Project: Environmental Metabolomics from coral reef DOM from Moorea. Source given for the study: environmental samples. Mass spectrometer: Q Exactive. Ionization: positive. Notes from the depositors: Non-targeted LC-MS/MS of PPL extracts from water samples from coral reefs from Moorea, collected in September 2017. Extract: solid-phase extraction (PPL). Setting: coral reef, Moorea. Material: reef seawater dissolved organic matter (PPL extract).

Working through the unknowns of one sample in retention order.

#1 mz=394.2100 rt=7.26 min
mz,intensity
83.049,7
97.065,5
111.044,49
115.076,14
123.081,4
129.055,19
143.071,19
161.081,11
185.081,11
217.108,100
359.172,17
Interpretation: Neutral losses: H2O + NH3 to 359.172. By mass alone: 161.081 C7H13O4+, 143.071 C7H11O3+, 129.055 C6H9O3+, 115.076 C6H11O2+, 111.044 C6H7O2+, 97.065 C6H9O+, 83.049 C5H7O+. No confident formula. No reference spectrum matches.

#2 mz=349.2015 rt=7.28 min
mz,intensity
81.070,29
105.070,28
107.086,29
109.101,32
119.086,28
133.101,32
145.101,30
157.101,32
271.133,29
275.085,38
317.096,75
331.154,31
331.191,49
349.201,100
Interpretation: Likely formula C20H28O5 ([M+H]+, ion C20H29O5+). (p = 0.83).
Peak formulas, by exact mass: 81.070 C6H9+ | 105.070 C8H9+ | 107.086 C8H11+ | 109.101 C8H13+ | 119.086 C9H11+ | 133.101 C10H13+ | 157.101 C12H13+ | 271.133 C17H19O3+ loss of C3H10O2 | 331.191 C20H27O4+ loss of H2O | 349.201 precursor

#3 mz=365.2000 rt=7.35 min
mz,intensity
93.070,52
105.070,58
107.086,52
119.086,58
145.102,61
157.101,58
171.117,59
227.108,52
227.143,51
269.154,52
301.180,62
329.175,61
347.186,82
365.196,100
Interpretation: Reads as calcium adduct ion (CaC16H36NO3Cl+). (p = 0.70)

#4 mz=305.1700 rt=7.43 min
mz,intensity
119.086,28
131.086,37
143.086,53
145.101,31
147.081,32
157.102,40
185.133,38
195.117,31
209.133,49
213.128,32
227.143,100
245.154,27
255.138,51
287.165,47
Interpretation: By mass alone: 157.102 C12H13+, 143.086 C11H11+, 131.086 C10H11+, 119.086 C9H11+. No confident formula. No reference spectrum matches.

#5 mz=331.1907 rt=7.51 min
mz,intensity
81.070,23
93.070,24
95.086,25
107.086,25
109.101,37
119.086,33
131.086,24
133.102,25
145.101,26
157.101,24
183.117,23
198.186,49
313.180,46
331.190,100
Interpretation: The ion is C20H27O4+. (p = 0.99).
Peak formulas, by exact mass: 81.070 C6H9+ | 93.070 C7H9+ | 95.086 C7H11+ | 107.086 C8H11+ | 109.101 C8H13+ | 119.086 C9H11+ | 131.086 C10H11+ | 133.102 C10H13+ | 157.101 C12H13+ | 183.117 C14H15+ | 313.180 C20H25O3+ loss of H2O | 331.190 precursor

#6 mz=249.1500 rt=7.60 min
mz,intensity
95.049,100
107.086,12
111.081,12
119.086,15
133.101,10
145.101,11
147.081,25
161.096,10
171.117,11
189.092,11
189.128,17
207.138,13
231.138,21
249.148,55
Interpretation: Likely formula C15H20O3 ([M+H]+, ion C15H21O3+). (p = 0.80).
Peak formulas, by exact mass: 95.049 C6H7O+ | 107.086 C8H11+ | 111.081 C7H11O+ | 119.086 C9H11+ | 133.101 C10H13+ | 147.081 C10H11O+ | 161.096 C11H13O+ loss of C4H8O2 | 171.117 C13H15+ loss of C2H6O3 | 189.092 C12H13O2+ loss of C3H8O | 189.128 C13H17O+ loss of C2H4O2 | 207.138 C13H19O2+ loss of C2H2O | 231.138 C15H19O2+ loss of H2O | 249.148 precursor

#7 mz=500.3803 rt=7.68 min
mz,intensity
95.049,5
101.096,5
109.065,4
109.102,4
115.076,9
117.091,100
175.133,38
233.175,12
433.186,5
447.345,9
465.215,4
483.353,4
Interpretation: [M+NH4]+ of C24H50O9; probably PPG (8), CC(O)COC(C)COC(C)COC(C)COC(C)COC(C)COC(C)COC(C)CO or a near isomer. Likely class: Organooxygen compounds. (p = 0.81).
Ranked candidates for C24H50O9 [M+NH4]+: PPG (8), CC(O)COC(C)COC(C)COC(C)COC(C)COC(C)COC(C)COC(C)CO 0.21 | something else 0.79
Peak formulas, by exact mass: 95.049 C6H7O+ | 101.096 C6H13O+ | 109.065 C7H9O+ | 109.102 C8H13+ | 115.076 C6H11O2+ | 117.091 C6H13O2+ | 175.133 C9H19O3+ | 233.175 C12H25O4+ | 483.353 C24H51O9+ loss of NH3

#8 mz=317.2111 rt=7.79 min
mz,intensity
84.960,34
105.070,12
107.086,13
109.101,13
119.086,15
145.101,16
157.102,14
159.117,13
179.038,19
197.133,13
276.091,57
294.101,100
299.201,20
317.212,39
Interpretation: The ion is C20H29O3+.

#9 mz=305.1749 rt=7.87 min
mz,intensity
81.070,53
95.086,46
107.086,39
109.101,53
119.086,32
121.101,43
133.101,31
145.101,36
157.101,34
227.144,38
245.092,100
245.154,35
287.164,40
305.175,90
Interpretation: The ion is C18H25O4+. (p = 0.98).
Ranked candidates for C18H24O4 [M+H]+: C=C1CCC(C2CC(=O)OC2=O)C(=O)CCC2C1CC2(C)C 0.50 | something else 0.50
Peak formulas, by exact mass: 81.070 C6H9+ | 95.086 C7H11+ | 107.086 C8H11+ | 109.101 C8H13+ | 119.086 C9H11+ | 121.101 C9H13+ | 133.101 C10H13+ | 157.101 C12H13+ | 227.144 C16H19O+ loss of C2H6O3 | 245.154 C16H21O2+ loss of C2H4O2 | 287.164 C18H23O3+ loss of H2O | 305.175 precursor

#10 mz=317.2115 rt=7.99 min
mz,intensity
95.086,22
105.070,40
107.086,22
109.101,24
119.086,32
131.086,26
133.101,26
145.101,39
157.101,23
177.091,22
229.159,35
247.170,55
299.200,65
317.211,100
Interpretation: The ion is C20H29O3+. (p = 1.00).
Peak formulas, by exact mass: 95.086 C7H11+ | 105.070 C8H9+ | 107.086 C8H11+ | 109.101 C8H13+ | 119.086 C9H11+ | 131.086 C10H11+ | 133.101 C10H13+ | 157.101 C12H13+ | 177.091 C11H13O2+ | 229.159 C16H21O+ loss of C4H8O2 | 247.170 C16H23O2+ loss of C4H6O | 317.211 precursor

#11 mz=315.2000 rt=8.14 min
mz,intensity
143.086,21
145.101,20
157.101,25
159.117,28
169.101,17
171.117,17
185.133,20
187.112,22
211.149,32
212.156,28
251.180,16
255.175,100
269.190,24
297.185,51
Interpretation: Reads as calcium adduct ion (CaC16H34NCl+). (p = 0.54)

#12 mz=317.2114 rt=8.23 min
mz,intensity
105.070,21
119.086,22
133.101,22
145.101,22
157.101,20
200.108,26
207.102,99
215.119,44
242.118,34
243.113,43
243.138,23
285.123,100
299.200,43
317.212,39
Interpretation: Likely formula C20H28O3 ([M+H]+, ion C20H29O3+). (p = 0.85).
Peak formulas, by exact mass: 105.070 C8H9+ | 119.086 C9H11+ | 133.101 C10H13+ | 157.101 C12H13+ | 207.102 C12H15O3+ | 243.138 C16H19O2+ loss of C4H10O | 317.212 precursor

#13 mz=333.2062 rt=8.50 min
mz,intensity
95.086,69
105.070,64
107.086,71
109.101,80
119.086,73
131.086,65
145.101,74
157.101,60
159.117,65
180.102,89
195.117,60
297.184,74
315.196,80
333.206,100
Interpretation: Likely formula C20H28O4 ([M+H]+, ion C20H29O4+). (p = 0.71).
Peak formulas, by exact mass: 95.086 C7H11+ | 105.070 C8H9+ | 107.086 C8H11+ | 109.101 C8H13+ | 119.086 C9H11+ | 131.086 C10H11+ | 157.101 C12H13+ | 159.117 C12H15+ | 315.196 C20H27O3+ loss of H2O | 333.206 precursor

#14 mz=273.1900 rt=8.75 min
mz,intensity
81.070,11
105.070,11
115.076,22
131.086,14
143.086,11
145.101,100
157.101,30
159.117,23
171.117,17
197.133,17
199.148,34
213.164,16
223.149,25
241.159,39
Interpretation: By mass alone: 115.076 C6H11O2+, 81.070 C6H9+. No confident formula. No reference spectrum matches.

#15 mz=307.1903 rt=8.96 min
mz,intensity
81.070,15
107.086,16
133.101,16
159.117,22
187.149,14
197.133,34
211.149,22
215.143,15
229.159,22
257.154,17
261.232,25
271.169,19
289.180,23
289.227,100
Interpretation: Ion formula probably C18H27O4+. (p = 0.72).
Peak formulas, by exact mass: 81.070 C6H9+ | 107.086 C8H11+ | 133.101 C10H13+ | 159.117 C12H15+ | 187.149 C14H19+ | 197.133 C15H17+ | 211.149 C16H19+ loss of C2H8O4 | 215.143 C15H19O+ loss of C3H8O3 | 229.159 C16H21O+ loss of C2H6O3 | 257.154 C17H21O2+ loss of CH6O2 | 271.169 C18H23O2+ loss of 2 H2O | 289.180 C18H25O3+ loss of H2O

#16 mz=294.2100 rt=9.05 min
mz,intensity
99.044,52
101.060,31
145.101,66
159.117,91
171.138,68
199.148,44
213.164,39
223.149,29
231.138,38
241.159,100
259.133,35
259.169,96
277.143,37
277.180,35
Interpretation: No confident formula. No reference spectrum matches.

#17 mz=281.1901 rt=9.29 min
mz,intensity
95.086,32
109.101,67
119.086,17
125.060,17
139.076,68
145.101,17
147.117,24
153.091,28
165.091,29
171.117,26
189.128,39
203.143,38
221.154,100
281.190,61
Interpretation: Ion formula probably C20H25O+. (p = 0.82).
Peak formulas, by exact mass: 95.086 C7H11+ | 109.101 C8H13+ | 119.086 C9H11+ | 147.117 C11H15+ | 171.117 C13H15+ | 189.128 C13H17O+ loss of C7H8 | 203.143 C14H19O+ loss of C6H6 | 281.190 precursor

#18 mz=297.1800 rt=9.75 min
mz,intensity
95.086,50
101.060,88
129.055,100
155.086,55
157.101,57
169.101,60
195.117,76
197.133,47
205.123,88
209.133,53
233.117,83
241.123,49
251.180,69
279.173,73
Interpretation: By mass alone: 129.055 C6H9O3+, 101.060 C5H9O2+, 95.086 C7H11+. No confident formula. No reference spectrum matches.

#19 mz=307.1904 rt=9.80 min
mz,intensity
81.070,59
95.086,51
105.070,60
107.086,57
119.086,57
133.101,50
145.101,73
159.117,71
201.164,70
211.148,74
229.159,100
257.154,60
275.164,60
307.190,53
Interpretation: Likely formula C18H26O4 ([M+H]+, ion C18H27O4+). (p = 0.71).
Peak formulas, by exact mass: 81.070 C6H9+ | 95.086 C7H11+ | 105.070 C8H9+ | 107.086 C8H11+ | 119.086 C9H11+ | 133.101 C10H13+ | 159.117 C12H15+ | 201.164 C15H21+ | 211.148 C16H19+ loss of C2H8O4 | 229.159 C16H21O+ loss of C2H6O3 | 257.154 C17H21O2+ loss of CH6O2 | 275.164 C17H23O3+ loss of CH4O | 307.190 precursor

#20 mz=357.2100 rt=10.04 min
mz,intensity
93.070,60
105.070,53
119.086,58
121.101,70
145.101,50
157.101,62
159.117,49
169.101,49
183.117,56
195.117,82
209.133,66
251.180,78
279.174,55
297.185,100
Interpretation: By mass alone: 169.101 C13H13+, 159.117 C12H15+, 157.101 C12H13+, 121.101 C9H13+, 119.086 C9H11+, 105.070 C8H9+, 93.070 C7H9+. No confident formula. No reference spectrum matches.

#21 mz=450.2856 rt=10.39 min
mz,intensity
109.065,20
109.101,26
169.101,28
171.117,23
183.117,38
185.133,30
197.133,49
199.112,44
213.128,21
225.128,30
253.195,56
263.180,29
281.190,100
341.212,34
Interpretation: Likely formula C25H36O6 ([M+NH4]+, ion C25H40NO6+). (p = 0.99).
Peak formulas, by exact mass: 109.065 C7H9O+ | 109.101 C8H13+ | 169.101 C13H13+ | 171.117 C13H15+ | 183.117 C14H15+ | 185.133 C14H17+ | 197.133 C15H17+ | 199.112 C14H15O+ | 213.128 C15H17O+ | 225.128 C16H17O+ | 253.195 C19H25+ | 341.212 C22H29O3+

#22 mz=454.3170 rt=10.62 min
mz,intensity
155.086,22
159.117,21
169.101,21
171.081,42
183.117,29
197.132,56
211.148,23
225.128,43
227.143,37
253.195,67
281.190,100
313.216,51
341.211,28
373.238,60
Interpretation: Likely formula C25H40O6 ([M+NH4]+, ion C25H44NO6+). (p = 0.96).
Ranked candidates for C25H40O6 [M+NH4]+: COC1CC2(OC)OC(OC)C3C(OC(C)=O)CC(C(C)=CCC=C(C)C)C3C2C1C 0.12 | something else 0.88
Peak formulas, by exact mass: 155.086 C12H11+ | 159.117 C12H15+ | 169.101 C13H13+ | 171.081 C12H11O+ | 183.117 C14H15+ | 197.132 C15H17+ | 211.148 C16H19+ | 225.128 C16H17O+ | 227.143 C16H19O+ | 341.211 C22H29O3+ | 373.238 C23H33O4+ loss of C2H11NO2

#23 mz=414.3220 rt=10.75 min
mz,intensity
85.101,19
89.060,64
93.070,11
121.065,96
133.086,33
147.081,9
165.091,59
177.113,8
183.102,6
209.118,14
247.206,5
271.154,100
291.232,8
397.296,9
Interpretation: Likely formula C23H40O5 ([M+NH4]+, ion C23H44NO5+). (p = 1.00).
Ranked candidates for C23H40O5 [M+NH4]+: CCCCCCC(C)(C)c1ccc(OCCOCCOCCOCCO)cc1 0.30 | something else 0.70
Peak formulas, by exact mass: 85.101 C6H13+ | 93.070 C7H9+ | 121.065 C8H9O+ | 147.081 C10H11O+ | 165.091 C10H13O2+ | 183.102 C10H15O3+ | 209.118 C12H17O3+ | 271.154 C14H23O5+ | 397.296 C23H41O5+ loss of NH3

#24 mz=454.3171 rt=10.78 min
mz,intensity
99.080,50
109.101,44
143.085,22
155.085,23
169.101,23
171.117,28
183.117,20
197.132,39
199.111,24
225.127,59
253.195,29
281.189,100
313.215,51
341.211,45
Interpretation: Likely formula C25H40O6 ([M+NH4]+, ion C25H44NO6+). (p = 0.98).
Ranked candidates for C25H40O6 [M+NH4]+: COC1CC2(OC)OC(OC)C3C(OC(C)=O)CC(C(C)=CCC=C(C)C)C3C2C1C 0.12 | something else 0.88
Peak formulas, by exact mass: 99.080 C6H11O+ | 109.101 C8H13+ | 143.085 C11H11+ | 155.085 C12H11+ | 169.101 C13H13+ | 171.117 C13H15+ | 183.117 C14H15+ | 197.132 C15H17+ | 199.111 C14H15O+ | 225.127 C16H17O+ | 341.211 C22H29O3+

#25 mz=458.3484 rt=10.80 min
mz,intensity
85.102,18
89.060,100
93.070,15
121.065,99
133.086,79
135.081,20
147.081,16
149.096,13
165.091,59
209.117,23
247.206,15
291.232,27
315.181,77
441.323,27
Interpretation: Tentatively CCCCCCCCCc1ccc(OCCOCCOCCOCCOCCO)cc1 or a related isomer (C25H44O6, [M+NH4]+). Likely class: Benzene and substituted derivatives. (p = 0.51).
Ranked candidates for C25H44O6 [M+NH4]+: CCCCCCC(C)(C)c1ccc(OCCOCCOCCOCCOCCO)cc1 0.28 | CCCCCCCCCc1ccc(OCCOCCOCCOCCOCCO)cc1 0.14 | something else 0.58
Peak formulas, by exact mass: 85.102 C6H13+ | 93.070 C7H9+ | 121.065 C8H9O+ | 135.081 C9H11O+ | 147.081 C10H11O+ | 149.096 C10H13O+ | 165.091 C10H13O2+ | 209.117 C12H17O3+ | 247.206 C17H27O+ | 315.181 C16H27O6+ | 441.323 C25H45O6+ loss of NH3

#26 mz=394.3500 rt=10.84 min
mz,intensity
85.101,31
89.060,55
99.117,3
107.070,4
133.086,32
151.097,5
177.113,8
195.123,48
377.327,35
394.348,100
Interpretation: By mass alone: 151.097 C6H15O4+, 133.086 C6H13O3+, 107.070 C4H11O3+, 89.060 C4H9O2+, 85.101 C6H13+. Commonly read as 133.086 (polyethylene glycol unit), 89.060 (polyethylene glycol unit), though other structures fit. No confident formula. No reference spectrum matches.

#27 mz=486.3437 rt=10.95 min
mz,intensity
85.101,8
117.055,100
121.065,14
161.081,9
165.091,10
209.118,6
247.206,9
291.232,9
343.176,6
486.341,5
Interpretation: Tentatively CCCCCCCCCc1ccc(OCCOCCOCCOCCOCC(=O)OC)cc1 or a related isomer (C26H44O7, [M+NH4]+). (p = 0.51).
Peak formulas, by exact mass: 85.101 C6H13+ | 117.055 C5H9O3+ | 121.065 C8H9O+ | 161.081 C7H13O4+ | 165.091 C10H13O2+ | 209.118 C12H17O3+ | 247.206 C17H27O+ | 291.232 C19H31O2+ | 343.176 C17H27O7+ | 486.341 precursor

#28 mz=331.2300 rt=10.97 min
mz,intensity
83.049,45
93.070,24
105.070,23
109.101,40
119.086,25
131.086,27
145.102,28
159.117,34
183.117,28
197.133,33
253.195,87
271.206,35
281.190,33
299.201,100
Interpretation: Reads as calcium adduct ion (CaC18H33N3+). (p = 0.51)

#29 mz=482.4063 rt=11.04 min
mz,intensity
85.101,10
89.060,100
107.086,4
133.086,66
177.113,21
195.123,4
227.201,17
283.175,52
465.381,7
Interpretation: Likely formula C25H52O7 ([M+NH4]+, ion C25H56NO7+). Likely class: Organooxygen compounds. (p = 0.89).
Ranked candidates for C25H52O7 [M+NH4]+: CCCCCCCCCCCCCOCCOCCOCCOCCOCCOCCO 0.28 | CCCCCCCCCCCC(C)OCCOCCOCCOCCOCCOCCO (in silico) 0.06 | something else 0.66
Peak formulas, by exact mass: 85.101 C6H13+ | 107.086 C8H11+ | 195.123 C8H19O5+ | 227.201 C14H27O2+ | 283.175 C12H27O7+
